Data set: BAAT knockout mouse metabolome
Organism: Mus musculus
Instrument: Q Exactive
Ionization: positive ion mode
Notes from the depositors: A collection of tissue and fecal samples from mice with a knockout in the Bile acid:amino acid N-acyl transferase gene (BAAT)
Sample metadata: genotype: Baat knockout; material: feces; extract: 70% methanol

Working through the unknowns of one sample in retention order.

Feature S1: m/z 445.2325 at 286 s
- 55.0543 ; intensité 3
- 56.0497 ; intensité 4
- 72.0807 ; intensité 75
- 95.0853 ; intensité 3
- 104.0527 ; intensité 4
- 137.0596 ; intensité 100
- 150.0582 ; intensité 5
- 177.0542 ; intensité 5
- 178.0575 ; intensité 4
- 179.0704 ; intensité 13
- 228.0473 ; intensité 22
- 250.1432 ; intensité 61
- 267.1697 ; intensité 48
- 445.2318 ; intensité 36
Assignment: [M+H]+ of C24H32N2O6; best candidate, uncertain: JBIR-94, COc1cc(CCC(=O)NCCCCNC(=O)CCc2ccc(O)c(OC)c2)ccc1O.
Peak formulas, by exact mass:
- m/z 445.2318 C24H33N2O6+ (precursor)
- m/z 267.1697 C14H23N2O3+
- m/z 250.1432 C14H20NO3+
- m/z 179.0704 C10H11O3+
- m/z 177.0542 C10H9O3+
- m/z 137.0596 C8H9O2+
- m/z 72.0807 C4H10N+
Structure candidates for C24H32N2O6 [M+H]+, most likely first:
- JBIR-94, COc1cc(CCC(=O)NCCCCNC(=O)CCc2ccc(O)c(OC)c2)ccc1O: 0.67
- not listed: 0.33

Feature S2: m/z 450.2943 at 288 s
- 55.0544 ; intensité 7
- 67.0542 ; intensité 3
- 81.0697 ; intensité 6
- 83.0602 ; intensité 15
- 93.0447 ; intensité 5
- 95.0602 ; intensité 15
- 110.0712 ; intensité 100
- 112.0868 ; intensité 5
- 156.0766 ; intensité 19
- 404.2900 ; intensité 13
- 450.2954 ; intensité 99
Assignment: C24H40N3O5+; most likely C24H39N3O5 as [M+H]+. No structure assigned.
Peak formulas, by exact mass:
- m/z 450.2954 C24H40N3O5+ (precursor)
- m/z 404.2900 C23H38N3O3+
- m/z 156.0766 C6H10N3O2+
- m/z 112.0868 C5H10N3+
- m/z 110.0712 C5H8N3+
- m/z 95.0602 C5H7N2+
- m/z 93.0447 C5H5N2+
- m/z 83.0602 C4H7N2+
- m/z 81.0697 C6H9+
- m/z 55.0544 C4H7+

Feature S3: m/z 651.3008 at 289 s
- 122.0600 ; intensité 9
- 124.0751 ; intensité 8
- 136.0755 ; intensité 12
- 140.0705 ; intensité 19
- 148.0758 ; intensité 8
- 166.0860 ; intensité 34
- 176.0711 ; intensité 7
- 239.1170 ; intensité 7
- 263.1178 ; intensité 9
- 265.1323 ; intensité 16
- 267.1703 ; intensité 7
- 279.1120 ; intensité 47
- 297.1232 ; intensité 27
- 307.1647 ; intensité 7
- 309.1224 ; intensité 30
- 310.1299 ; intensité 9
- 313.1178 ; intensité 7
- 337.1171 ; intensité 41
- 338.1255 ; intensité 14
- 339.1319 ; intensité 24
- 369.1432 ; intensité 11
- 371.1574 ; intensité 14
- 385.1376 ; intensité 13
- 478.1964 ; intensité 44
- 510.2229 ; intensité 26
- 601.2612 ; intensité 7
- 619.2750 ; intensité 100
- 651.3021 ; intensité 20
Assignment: C34H43N4O9+; most likely C34H42N4O9 as [M+H]+. No structure assigned.
Peak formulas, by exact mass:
- m/z 651.3021 C34H43N4O9+ (precursor)
- m/z 619.2750 C33H39N4O8+
- m/z 510.2229 C27H32N3O7+
- m/z 478.1964 C26H28N3O6+
- m/z 385.1376 C20H21N2O6+
- m/z 371.1574 C17H25NO8+•
- m/z 369.1432 C20H21N2O5+
- m/z 339.1319 C16H21NO7+•
- m/z 338.1255 C19H18N2O4+•
- m/z 337.1171 C19H17N2O4+
- m/z 313.1178 C17H17N2O4+
- m/z 309.1224 C18H17N2O3+
- m/z 307.1647 C16H23N2O4+
- m/z 297.1232 C17H17N2O3+
- m/z 279.1120 C17H15N2O2+
- m/z 267.1703 C14H23N2O3+
- m/z 265.1323 C17H17N2O+
- m/z 263.1178 C17H15N2O+
- m/z 239.1170 C15H15N2O+
- m/z 176.0711 C10H10NO2+
- m/z 166.0860 C9H12NO2+
- m/z 148.0758 C9H10NO+
- m/z 140.0705 C7H10NO2+
- m/z 136.0755 C8H10NO+
- m/z 124.0751 C7H10NO+
- m/z 122.0600 C7H8NO+
Structure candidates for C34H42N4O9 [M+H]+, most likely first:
- COC(=O)C1C(=O)c2c([nH]c(CC3NC(=O)C(C)=C3CCO)c2C)C1c1[nH]c(CC2NC(=O)C(CCO)=C2C)c(C)c1CCC(=O)O (in silico): 0.06
- COC(=O)C1C(=O)c2c([nH]c(Cc3[nH]c(C=O)c(C)c3CCO)c2C)C1c1[nH]c(CC2NC(=O)C(CO)C2C)c(C)c1CCC(=O)O (in silico): 0.04
- not listed: 0.90

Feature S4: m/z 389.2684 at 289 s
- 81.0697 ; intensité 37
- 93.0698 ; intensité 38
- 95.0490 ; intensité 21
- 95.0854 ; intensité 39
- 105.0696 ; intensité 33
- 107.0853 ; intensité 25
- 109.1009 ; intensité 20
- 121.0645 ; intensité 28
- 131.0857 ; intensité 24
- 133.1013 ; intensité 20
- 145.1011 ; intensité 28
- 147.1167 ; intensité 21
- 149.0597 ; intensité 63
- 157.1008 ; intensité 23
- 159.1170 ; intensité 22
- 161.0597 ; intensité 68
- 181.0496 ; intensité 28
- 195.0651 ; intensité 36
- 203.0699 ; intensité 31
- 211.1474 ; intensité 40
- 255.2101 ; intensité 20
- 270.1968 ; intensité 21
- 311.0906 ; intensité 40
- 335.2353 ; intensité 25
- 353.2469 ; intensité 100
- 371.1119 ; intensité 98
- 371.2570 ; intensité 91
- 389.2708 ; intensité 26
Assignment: Tentative composition C24H37O4+. A better scan would help confirm this.
Peak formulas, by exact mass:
- m/z 389.2708 C24H37O4+ (precursor)
- m/z 371.2570 C24H35O3+
- m/z 353.2469 C24H33O2+
- m/z 335.2353 C24H31O+
- m/z 270.1968 C19H26O+•
- m/z 255.2101 C19H27+
- m/z 211.1474 C16H19+
- m/z 203.0699 C12H11O3+
- m/z 195.0651 C10H11O4+
- m/z 181.0496 C9H9O4+
- m/z 161.0597 C10H9O2+
- m/z 159.1170 C12H15+
- m/z 157.1008 C12H13+
- m/z 149.0597 C9H9O2+
- m/z 147.1167 C11H15+
- m/z 145.1011 C11H13+
- m/z 133.1013 C10H13+
- m/z 131.0857 C10H11+
- m/z 121.0645 C8H9O+
- m/z 109.1009 C8H13+
- m/z 107.0853 C8H11+
- m/z 105.0696 C8H9+
- m/z 95.0854 C7H11+
- m/z 95.0490 C6H7O+
- m/z 93.0698 C7H9+
- m/z 81.0697 C6H9+

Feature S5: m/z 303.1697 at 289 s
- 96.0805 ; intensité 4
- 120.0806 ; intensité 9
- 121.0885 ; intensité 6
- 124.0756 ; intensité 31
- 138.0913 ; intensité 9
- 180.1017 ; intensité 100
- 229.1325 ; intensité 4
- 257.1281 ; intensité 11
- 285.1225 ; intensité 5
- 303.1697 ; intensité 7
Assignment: Tentative composition C17H23N2O3+.
Peak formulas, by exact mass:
- m/z 303.1697 C17H23N2O3+ (precursor)
- m/z 257.1281 C15H17N2O2+
- m/z 180.1017 C10H14NO2+
- m/z 138.0913 C8H12NO+
- m/z 124.0756 C7H10NO+
- m/z 120.0806 C8H10N+
- m/z 96.0805 C6H10N+

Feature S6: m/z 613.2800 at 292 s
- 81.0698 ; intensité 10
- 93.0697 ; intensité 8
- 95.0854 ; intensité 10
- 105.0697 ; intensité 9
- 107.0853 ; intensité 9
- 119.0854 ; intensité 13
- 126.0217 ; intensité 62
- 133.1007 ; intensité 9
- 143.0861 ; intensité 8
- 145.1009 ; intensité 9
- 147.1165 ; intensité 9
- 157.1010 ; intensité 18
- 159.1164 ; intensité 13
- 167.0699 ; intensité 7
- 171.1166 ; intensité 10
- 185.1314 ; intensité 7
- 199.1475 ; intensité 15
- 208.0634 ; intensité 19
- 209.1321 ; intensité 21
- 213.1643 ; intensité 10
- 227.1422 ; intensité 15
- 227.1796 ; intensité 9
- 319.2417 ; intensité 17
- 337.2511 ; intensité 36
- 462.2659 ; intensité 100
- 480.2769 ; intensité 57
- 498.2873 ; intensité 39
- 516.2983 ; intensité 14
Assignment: Tentatively 3-Sulfocholyltaurine, CC(CCC(=O)NCCS(=O)(=O)O)C1CCC2C3C(O)CC4CC(OS(=O)(=O)O)CCC4(C)C3CC(O)C12C or a related isomer (C26H45NO10S2, [M+NH4]+).
Peak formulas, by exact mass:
- m/z 516.2983 C26H46NO7S+
- m/z 227.1796 C17H23+
- m/z 227.1422 C16H19O+
- m/z 213.1643 C16H21+
- m/z 208.0634 C7H14NO4S+
- m/z 199.1475 C15H19+
- m/z 185.1314 C14H17+
- m/z 171.1166 C13H15+
- m/z 167.0699 C9H11O3+
- m/z 159.1164 C12H15+
- m/z 157.1010 C12H13+
- m/z 147.1165 C11H15+
- m/z 145.1009 C11H13+
- m/z 143.0861 C11H11+
- m/z 133.1007 C10H13+
- m/z 126.0217 C2H8NO3S+
- m/z 119.0854 C9H11+
- m/z 107.0853 C8H11+
- m/z 105.0697 C8H9+
- m/z 95.0854 C7H11+
- m/z 93.0697 C7H9+
- m/z 81.0698 C6H9+
Structure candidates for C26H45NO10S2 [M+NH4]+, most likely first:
- 3-Sulfocholyltaurine, CC(CCC(=O)NCCS(=O)(=O)O)C1CCC2C3C(O)CC4CC(OS(=O)(=O)O)CCC4(C)C3CC(O)C12C: 0.26
- CC(CCC(=O)NCCS(=O)(=O)O)C1CCC2C3C(OS(=O)(=O)O)CC4CC(O)CCC4(C)C3CC(O)C12C: 0.16
- not listed: 0.58

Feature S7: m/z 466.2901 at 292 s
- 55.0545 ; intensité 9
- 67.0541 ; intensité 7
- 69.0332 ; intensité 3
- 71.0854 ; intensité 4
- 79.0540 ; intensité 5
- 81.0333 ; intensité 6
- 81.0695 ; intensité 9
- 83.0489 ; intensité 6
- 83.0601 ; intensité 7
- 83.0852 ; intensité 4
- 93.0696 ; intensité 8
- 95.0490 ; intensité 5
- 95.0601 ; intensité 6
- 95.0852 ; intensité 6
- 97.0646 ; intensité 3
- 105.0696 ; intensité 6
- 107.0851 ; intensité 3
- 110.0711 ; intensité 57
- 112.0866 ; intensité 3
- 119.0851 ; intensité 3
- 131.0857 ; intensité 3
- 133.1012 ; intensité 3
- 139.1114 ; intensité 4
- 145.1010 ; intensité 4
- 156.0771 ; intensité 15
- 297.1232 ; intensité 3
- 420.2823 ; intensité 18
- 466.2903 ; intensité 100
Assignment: Tentative composition C24H40N3O6+.
Peak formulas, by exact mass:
- m/z 466.2903 C24H40N3O6+ (precursor)
- m/z 156.0771 C6H10N3O2+
- m/z 145.1010 C11H13+
- m/z 139.1114 C9H15O+
- m/z 133.1012 C10H13+
- m/z 131.0857 C10H11+
- m/z 119.0851 C9H11+
- m/z 112.0866 C5H10N3+
- m/z 110.0711 C5H8N3+
- m/z 107.0851 C8H11+
- m/z 105.0696 C8H9+
- m/z 97.0646 C6H9O+
- m/z 95.0852 C7H11+
- m/z 95.0601 C5H7N2+
- m/z 95.0490 C6H7O+
- m/z 93.0696 C7H9+
- m/z 83.0852 C6H11+
- m/z 83.0601 C4H7N2+
- m/z 83.0489 C5H7O+
- m/z 81.0695 C6H9+
- m/z 81.0333 C5H5O+
- m/z 79.0540 C6H7+
- m/z 71.0854 C5H11+
- m/z 69.0332 C4H5O+
- m/z 67.0541 C5H7+
- m/z 55.0545 C4H7+

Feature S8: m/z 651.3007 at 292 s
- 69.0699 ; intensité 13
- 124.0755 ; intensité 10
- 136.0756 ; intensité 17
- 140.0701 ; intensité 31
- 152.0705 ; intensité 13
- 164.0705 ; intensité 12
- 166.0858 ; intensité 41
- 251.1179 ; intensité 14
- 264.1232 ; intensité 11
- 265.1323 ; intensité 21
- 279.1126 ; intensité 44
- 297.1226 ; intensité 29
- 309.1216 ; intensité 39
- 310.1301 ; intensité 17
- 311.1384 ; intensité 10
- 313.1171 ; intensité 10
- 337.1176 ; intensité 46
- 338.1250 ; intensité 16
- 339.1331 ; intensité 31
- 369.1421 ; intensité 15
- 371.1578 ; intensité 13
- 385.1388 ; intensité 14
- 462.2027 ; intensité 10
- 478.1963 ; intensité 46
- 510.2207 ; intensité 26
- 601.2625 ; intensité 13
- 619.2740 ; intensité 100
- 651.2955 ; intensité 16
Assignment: C34H43N4O9+; most likely C34H42N4O9 as [M+H]+. No structure assigned. Class: Tetrapyrroles and derivatives.
Peak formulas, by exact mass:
- m/z 651.2955 C34H43N4O9+ (precursor)
- m/z 619.2740 C33H39N4O8+
- m/z 601.2625 C33H37N4O7+
- m/z 510.2207 C27H32N3O7+
- m/z 478.1963 C26H28N3O6+
- m/z 462.2027 C26H28N3O5+
- m/z 385.1388 C20H21N2O6+
- m/z 371.1578 C17H25NO8+•
- m/z 369.1421 C17H23NO8+•
- m/z 339.1331 C19H19N2O4+
- m/z 338.1250 C19H18N2O4+•
- m/z 337.1176 C19H17N2O4+
- m/z 313.1171 C17H17N2O4+
- m/z 311.1384 C18H19N2O3+
- m/z 310.1301 C18H18N2O3+•
- m/z 309.1216 C15H19NO6+•
- m/z 297.1226 C17H17N2O3+
- m/z 279.1126 C17H15N2O2+
- m/z 265.1323 C17H17N2O+
- m/z 264.1232 C14H18NO4+
- m/z 251.1179 C16H15N2O+
- m/z 166.0858 C9H12NO2+
- m/z 164.0705 C9H10NO2+
- m/z 152.0705 C8H10NO2+
- m/z 140.0701 C7H10NO2+
- m/z 136.0756 C8H10NO+
- m/z 124.0755 C7H10NO+
- m/z 69.0699 C5H9+
Structure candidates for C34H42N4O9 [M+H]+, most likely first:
- COC(=O)C1C(=O)c2c([nH]c(CC3NC(=O)C(C)=C3CCO)c2C)C1c1[nH]c(CC2NC(=O)C(CCO)=C2C)c(C)c1CCC(=O)O (in silico): 0.06
- COC(=O)C1C(=O)c2c([nH]c(Cc3[nH]c(C=O)c(C)c3CCO)c2C)C1c1[nH]c(CC2NC(=O)C(CO)C2C)c(C)c1CCC(=O)O (in silico): 0.04
- not listed: 0.90

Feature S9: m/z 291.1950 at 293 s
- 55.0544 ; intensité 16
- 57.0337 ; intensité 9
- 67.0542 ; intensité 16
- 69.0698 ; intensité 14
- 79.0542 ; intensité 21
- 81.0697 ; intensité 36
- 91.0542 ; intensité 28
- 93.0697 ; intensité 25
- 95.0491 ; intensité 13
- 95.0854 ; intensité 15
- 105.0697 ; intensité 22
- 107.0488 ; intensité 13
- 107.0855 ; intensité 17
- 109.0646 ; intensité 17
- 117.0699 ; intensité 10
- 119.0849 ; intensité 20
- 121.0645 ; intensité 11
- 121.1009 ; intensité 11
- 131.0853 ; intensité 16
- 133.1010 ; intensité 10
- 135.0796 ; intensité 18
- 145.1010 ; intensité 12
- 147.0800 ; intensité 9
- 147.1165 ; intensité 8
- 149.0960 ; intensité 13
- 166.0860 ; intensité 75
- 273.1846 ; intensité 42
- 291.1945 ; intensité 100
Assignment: Ion formula C18H27O3+; adduct and structure open.
Peak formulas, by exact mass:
- m/z 291.1945 C18H27O3+ (precursor)
- m/z 273.1846 C18H25O2+
- m/z 149.0960 C10H13O+
- m/z 147.1165 C11H15+
- m/z 147.0800 C10H11O+
- m/z 145.1010 C11H13+
- m/z 135.0796 C9H11O+
- m/z 133.1010 C10H13+
- m/z 131.0853 C10H11+
- m/z 121.1009 C9H13+
- m/z 121.0645 C8H9O+
- m/z 119.0849 C9H11+
- m/z 117.0699 C9H9+
- m/z 109.0646 C7H9O+
- m/z 107.0855 C8H11+
- m/z 107.0488 C7H7O+
- m/z 105.0697 C8H9+
- m/z 95.0854 C7H11+
- m/z 95.0491 C6H7O+
- m/z 93.0697 C7H9+
- m/z 91.0542 C7H7+
- m/z 81.0697 C6H9+
- m/z 79.0542 C6H7+
- m/z 69.0698 C5H9+
- m/z 67.0542 C5H7+
- m/z 57.0337 C3H5O+
- m/z 55.0544 C4H7+

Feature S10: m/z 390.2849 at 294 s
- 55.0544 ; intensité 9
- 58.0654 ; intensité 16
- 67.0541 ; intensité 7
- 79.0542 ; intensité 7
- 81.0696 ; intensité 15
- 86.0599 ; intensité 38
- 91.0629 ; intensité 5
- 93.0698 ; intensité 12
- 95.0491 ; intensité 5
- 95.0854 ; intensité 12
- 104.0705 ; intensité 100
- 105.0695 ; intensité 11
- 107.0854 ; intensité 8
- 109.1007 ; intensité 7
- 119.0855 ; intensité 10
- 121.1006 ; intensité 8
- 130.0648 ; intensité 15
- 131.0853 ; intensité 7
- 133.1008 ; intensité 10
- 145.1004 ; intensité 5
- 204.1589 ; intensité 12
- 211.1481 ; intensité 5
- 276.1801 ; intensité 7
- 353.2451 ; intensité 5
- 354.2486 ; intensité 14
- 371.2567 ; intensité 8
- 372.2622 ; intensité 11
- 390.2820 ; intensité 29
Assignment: Tentative composition C20H40NO6+. A better scan would help confirm this.
Peak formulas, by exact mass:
- m/z 390.2820 C20H40NO6+ (precursor)
- m/z 276.1801 C13H26NO5+
- m/z 211.1481 C16H19+
- m/z 204.1589 C10H22NO3+
- m/z 145.1004 C11H13+
- m/z 133.1008 C10H13+
- m/z 131.0853 C10H11+
- m/z 130.0648 C9H8N+
- m/z 121.1006 C9H13+
- m/z 119.0855 C9H11+
- m/z 109.1007 C8H13+
- m/z 107.0854 C8H11+
- m/z 105.0695 C8H9+
- m/z 104.0705 C4H10NO2+
- m/z 95.0854 C7H11+
- m/z 95.0491 C6H7O+
- m/z 93.0698 C7H9+
- m/z 86.0599 C4H8NO+
- m/z 81.0696 C6H9+
- m/z 79.0542 C6H7+
- m/z 67.0541 C5H7+
- m/z 58.0654 C3H8N+
- m/z 55.0544 C4H7+

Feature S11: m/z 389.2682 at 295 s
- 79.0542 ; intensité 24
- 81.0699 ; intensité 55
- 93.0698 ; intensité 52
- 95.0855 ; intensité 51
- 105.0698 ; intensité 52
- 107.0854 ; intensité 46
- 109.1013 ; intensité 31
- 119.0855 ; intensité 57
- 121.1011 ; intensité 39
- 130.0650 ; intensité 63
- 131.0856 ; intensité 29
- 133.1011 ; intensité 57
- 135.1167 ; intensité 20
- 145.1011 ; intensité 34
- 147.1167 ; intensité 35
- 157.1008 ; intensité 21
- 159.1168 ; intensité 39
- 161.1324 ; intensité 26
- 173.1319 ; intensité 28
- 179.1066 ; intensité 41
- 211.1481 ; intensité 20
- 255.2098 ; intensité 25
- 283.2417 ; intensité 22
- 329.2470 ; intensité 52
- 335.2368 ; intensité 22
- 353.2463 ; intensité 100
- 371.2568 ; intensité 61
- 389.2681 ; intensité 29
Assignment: Tentative composition C24H37O4+.
Peak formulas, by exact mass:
- m/z 389.2681 C24H37O4+ (precursor)
- m/z 371.2568 C24H35O3+
- m/z 353.2463 C24H33O2+
- m/z 335.2368 C24H31O+
- m/z 329.2470 C22H33O2+
- m/z 283.2417 C21H31+
- m/z 255.2098 C19H27+
- m/z 211.1481 C16H19+
- m/z 179.1066 C11H15O2+
- m/z 173.1319 C13H17+
- m/z 161.1324 C12H17+
- m/z 159.1168 C12H15+
- m/z 157.1008 C12H13+
- m/z 147.1167 C11H15+
- m/z 145.1011 C11H13+
- m/z 135.1167 C10H15+
- m/z 133.1011 C10H13+
- m/z 131.0856 C10H11+
- m/z 121.1011 C9H13+
- m/z 119.0855 C9H11+
- m/z 109.1013 C8H13+
- m/z 107.0854 C8H11+
- m/z 105.0698 C8H9+
- m/z 95.0855 C7H11+
- m/z 93.0698 C7H9+
- m/z 81.0699 C6H9+
- m/z 79.0542 C6H7+

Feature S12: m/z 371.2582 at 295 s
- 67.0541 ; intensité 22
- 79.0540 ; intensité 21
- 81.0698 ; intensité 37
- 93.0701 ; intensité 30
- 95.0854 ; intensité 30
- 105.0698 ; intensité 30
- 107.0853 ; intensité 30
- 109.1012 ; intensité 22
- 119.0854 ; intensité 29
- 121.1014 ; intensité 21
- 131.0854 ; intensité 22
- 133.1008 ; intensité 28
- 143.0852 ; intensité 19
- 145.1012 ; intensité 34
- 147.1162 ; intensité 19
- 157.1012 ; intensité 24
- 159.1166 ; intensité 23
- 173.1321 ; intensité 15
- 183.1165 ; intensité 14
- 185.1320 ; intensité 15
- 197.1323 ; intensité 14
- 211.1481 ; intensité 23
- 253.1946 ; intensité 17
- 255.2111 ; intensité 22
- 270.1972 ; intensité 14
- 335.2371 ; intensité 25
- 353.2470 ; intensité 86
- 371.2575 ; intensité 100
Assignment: Mass differences fit H2O to 353.2470, 2 H2O to 335.2371. By mass alone: 173.1321 C13H17+, 159.1166 C12H15+, 157.1012 C12H13+, 147.1162 C11H15+, 145.1012 C11H13+, 143.0852 C11H11+, 133.1008 C10H13+, 131.0854 C10H11+, 121.1014 C9H13+, 119.0854 C9H11+, 109.1012 C8H13+, 107.0853 C8H11+, 105.0698 C8H9+, 95.0854 C7H11+, 93.0701 C7H9+, 81.0698 C6H9+, 79.0540 C6H7+, 67.0541 C5H7+.

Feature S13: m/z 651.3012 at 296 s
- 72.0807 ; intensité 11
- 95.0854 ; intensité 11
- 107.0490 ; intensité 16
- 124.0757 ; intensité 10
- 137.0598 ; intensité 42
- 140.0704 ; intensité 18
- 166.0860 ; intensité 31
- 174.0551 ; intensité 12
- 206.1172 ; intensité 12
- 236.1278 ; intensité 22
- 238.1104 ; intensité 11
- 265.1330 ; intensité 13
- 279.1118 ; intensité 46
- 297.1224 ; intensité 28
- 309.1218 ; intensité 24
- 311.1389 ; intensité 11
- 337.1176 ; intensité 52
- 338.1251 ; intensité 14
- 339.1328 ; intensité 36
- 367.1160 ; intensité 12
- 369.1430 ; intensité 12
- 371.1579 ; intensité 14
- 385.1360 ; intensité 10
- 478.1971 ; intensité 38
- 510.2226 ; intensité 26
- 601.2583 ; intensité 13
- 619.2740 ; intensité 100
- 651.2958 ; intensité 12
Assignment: C34H43N4O9+; most likely C34H42N4O9 as [M+H]+. No structure assigned.
Peak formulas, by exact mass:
- m/z 651.2958 C34H43N4O9+ (precursor)
- m/z 619.2740 C33H39N4O8+
- m/z 510.2226 C27H32N3O7+
- m/z 478.1971 C26H28N3O6+
- m/z 385.1360 C15H21N4O8+
- m/z 371.1579 C17H25NO8+•
- m/z 369.1430 C20H21N2O5+
- m/z 339.1328 C19H19N2O4+
- m/z 338.1251 C19H18N2O4+•
- m/z 337.1176 C19H17N2O4+
- m/z 311.1389 C18H19N2O3+
- m/z 309.1218 C18H17N2O3+
- m/z 297.1224 C17H17N2O3+
- m/z 279.1118 C17H15N2O2+
- m/z 265.1330 C17H17N2O+
- m/z 238.1104 C15H14N2O+•
- m/z 236.1278 C13H18NO3+
- m/z 206.1172 C12H16NO2+
- m/z 174.0551 C10H8NO2+
- m/z 166.0860 C9H12NO2+
- m/z 140.0704 C7H10NO2+
- m/z 137.0598 C8H9O2+
- m/z 124.0757 C7H10NO+
- m/z 107.0490 C7H7O+
- m/z 95.0854 C7H11+
- m/z 72.0807 C4H10N+
Structure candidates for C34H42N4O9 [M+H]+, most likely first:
- COC(=O)C1C(=O)c2c([nH]c(CC3NC(=O)C(C)=C3CCO)c2C)C1c1[nH]c(CC2NC(=O)C(CCO)=C2C)c(C)c1CCC(=O)O (in silico): 0.06
- COC(=O)C1C(=O)c2c([nH]c(Cc3[nH]c(C=O)c(C)c3CCO)c2C)C1c1[nH]c(CC2NC(=O)C(CO)C2C)c(C)c1CCC(=O)O (in silico): 0.04
- not listed: 0.90

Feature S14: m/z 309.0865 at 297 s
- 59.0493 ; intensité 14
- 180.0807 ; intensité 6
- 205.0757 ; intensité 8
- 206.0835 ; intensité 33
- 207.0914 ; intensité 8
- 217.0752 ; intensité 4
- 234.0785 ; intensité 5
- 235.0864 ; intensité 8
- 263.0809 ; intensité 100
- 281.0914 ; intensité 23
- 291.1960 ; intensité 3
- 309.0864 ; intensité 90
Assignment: [M+H]+ of C17H12N2O4, probably Flazin, O=C(O)c1cc2c([nH]c3ccccc32)c(-c2ccc(CO)o2)n1.
Peak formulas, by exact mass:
- m/z 309.0864 C17H13N2O4+ (precursor)
- m/z 281.0914 C16H13N2O3+
- m/z 263.0809 C16H11N2O2+
- m/z 235.0864 C15H11N2O+
- m/z 217.0752 C15H9N2+
- m/z 207.0914 C14H11N2+
- m/z 206.0835 C14H10N2+•
- m/z 205.0757 C14H9N2+
- m/z 180.0807 C13H10N+
Structure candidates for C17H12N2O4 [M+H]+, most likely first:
- Flazin, O=C(O)c1cc2c([nH]c3ccccc32)c(-c2ccc(CO)o2)n1: 0.71
- not listed: 0.29

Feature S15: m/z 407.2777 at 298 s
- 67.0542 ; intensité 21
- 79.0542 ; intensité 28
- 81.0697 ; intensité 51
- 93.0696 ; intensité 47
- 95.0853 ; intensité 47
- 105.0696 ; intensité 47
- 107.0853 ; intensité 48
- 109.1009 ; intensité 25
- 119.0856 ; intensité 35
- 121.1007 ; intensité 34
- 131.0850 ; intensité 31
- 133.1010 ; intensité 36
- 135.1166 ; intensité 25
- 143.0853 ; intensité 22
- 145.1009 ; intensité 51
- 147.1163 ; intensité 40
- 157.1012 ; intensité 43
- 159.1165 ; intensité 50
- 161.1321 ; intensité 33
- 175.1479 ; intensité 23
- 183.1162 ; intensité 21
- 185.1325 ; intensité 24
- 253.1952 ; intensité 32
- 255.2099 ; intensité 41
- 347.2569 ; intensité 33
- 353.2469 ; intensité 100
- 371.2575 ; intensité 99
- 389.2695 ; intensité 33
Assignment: C24H39O5+; most likely C24H38O5 as [M+H]+. No structure assigned.
Peak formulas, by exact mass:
- m/z 389.2695 C24H37O4+
- m/z 371.2575 C24H35O3+
- m/z 353.2469 C24H33O2+
- m/z 347.2569 C22H35O3+
- m/z 255.2099 C19H27+
- m/z 185.1325 C14H17+
- m/z 183.1162 C14H15+
- m/z 175.1479 C13H19+
- m/z 161.1321 C12H17+
- m/z 159.1165 C12H15+
- m/z 157.1012 C12H13+
- m/z 147.1163 C11H15+
- m/z 145.1009 C11H13+
- m/z 143.0853 C11H11+
- m/z 135.1166 C10H15+
- m/z 133.1010 C10H13+
- m/z 131.0850 C10H11+
- m/z 121.1007 C9H13+
- m/z 119.0856 C9H11+
- m/z 109.1009 C8H13+
- m/z 107.0853 C8H11+
- m/z 105.0696 C8H9+
- m/z 95.0853 C7H11+
- m/z 93.0696 C7H9+
- m/z 81.0697 C6H9+
- m/z 79.0542 C6H7+
- m/z 67.0542 C5H7+
Structure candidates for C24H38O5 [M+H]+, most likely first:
- CC(CCC(=O)O)C1CCC2C3C(=O)C(O)C4CC(O)CCC4(C)C3CCC12C: 0.05
- 3alpha,12beta-Dihydroxy-11-oxo-5beta-cholan-24-oic Acid, CC(CCC(=O)O)C1CCC2C3CCC4CC(O)CCC4(C)C3C(=O)C(O)C12C: 0.04
- CC(CCC(=O)O)C1CCC2C3C(=O)CC4CC(O)CCC4(C)C3C(O)CC12C: 0.03
- CC12CCC(O)CC1C(=O)CC1C2CCC2(C)C(C(CO)CCC(=O)O)CCC12 (in silico): 0.03
- not listed: 0.85
